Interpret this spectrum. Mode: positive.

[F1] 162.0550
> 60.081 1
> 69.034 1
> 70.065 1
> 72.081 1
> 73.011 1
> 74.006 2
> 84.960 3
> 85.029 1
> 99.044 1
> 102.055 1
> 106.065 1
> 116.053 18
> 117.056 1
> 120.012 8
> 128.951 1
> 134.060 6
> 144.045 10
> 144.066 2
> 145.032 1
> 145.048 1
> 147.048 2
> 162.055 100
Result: Ion C9H8NO2+, likely [M+H]+ of C9H7NO2; structure open. tR 0.4 min.

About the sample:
Species: Homo sapiens
Acquired on: Q Exactive
Preparation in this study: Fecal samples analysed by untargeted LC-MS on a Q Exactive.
Clinical group: inflammatory bowel disease
Material: feces
Title: IBD Stool Samples Metabolomics
Keywords: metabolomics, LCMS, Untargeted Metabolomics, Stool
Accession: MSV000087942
